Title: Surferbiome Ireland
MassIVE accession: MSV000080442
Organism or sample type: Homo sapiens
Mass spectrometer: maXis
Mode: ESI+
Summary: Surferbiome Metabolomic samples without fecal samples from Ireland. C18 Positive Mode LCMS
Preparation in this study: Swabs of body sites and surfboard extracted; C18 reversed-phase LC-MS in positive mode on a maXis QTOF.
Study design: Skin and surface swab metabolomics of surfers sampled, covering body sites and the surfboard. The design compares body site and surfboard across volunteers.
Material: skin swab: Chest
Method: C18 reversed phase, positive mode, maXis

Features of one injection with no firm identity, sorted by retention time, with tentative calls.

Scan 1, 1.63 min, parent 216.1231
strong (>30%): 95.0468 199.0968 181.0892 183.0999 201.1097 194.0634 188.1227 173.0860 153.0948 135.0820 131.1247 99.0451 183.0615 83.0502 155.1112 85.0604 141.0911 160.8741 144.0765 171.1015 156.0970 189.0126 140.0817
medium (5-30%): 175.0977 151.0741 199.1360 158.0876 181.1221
Ion formula probably C10H18NO4+. Much of the strong signal is not assigned to this ion.

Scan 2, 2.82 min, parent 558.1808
strong (>30%): 181.0495 [C9H9O4+] 343.1028 [C15H19O9+]
medium (5-30%): 325.0912 [C15H17O8+] 200.0597 344.1006 151.0397 [C8H7O3+] 555.2850 182.0522 279.1378 [C19H19O2+] 341.1885 393.1598 247.0972 [C14H15O4+] 337.0999 203.0992 109.0301 164.0765 235.0811 [C9H15O7+] 317.1714 125.0997 155.0710 [C8H11O3+] 202.0835 199.0637 307.1473 225.1490 [C13H21O3+] 421.7278 337.1616 125.0597 [C7H9O2+] 132.1006
Ion formula probably C24H32NO14+.
Candidates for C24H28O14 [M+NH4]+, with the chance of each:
COc1cc(C(=O)OCC2OC(Oc3c(OC)cc(C(=O)O)cc3OC)C(O)C(O)C2O)cc(OC)c1O (0.29)
COc1cc(C(=O)OCC2OC(OC(=O)c3cc(OC)c(O)c(OC)c3)C(O)C(O)C2O)cc(OC)c1O (0.14)
other (0.57)

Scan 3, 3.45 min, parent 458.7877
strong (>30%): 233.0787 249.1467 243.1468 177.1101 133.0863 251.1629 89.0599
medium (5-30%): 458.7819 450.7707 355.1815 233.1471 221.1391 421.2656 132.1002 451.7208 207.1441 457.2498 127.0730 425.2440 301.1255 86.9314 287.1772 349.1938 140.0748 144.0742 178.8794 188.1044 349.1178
By mass alone: 133.0863 C6H13O3+, 89.0599 C4H9O2+. Possible markers: 133.0863 (polyethylene glycol unit), 89.0599 (polyethylene glycol unit).

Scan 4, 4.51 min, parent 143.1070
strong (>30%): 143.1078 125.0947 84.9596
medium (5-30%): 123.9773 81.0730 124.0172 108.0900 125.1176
Likely formula C8H14O2 ([M+H]+, ion C8H15O2+).

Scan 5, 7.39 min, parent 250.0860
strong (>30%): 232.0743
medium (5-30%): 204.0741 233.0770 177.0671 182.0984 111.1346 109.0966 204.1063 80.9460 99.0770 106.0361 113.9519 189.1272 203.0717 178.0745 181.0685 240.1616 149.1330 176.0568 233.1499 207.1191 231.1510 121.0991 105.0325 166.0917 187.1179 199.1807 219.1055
Ion formula probably C16H12NO2+. Much of the strong signal is not assigned to this ion.

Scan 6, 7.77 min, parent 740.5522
strong (>30%): 309.2791 [C20H37O2+] 740.5499 [precursor]
medium (5-30%): 310.2810 723.5245 [C38H75O12+ (NH3 lost)] 365.1389 366.1369 133.0851 [C6H13O3+]
weak (<5%): 265.2523 [C18H33O+] 336.3017 367.2766 705.4059 423.2981 151.0768 89.0586 737.5181 88.0602 169.1263 245.2626 335.2922 315.3004 191.1863 303.1680 295.2289 716.8770 738.6164 232.2226 349.2705 240.2485
Ion formula probably C38H78NO12+.

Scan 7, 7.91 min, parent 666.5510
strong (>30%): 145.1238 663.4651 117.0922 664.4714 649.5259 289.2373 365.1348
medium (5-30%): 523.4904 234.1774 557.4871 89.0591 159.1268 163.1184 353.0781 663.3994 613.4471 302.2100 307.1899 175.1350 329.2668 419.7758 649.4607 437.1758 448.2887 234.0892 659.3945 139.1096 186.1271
Precursor loses NH3 to 649.5259. By mass alone: 89.0591 C4H9O2+. Possible markers: 89.0591 (polyethylene glycol unit).
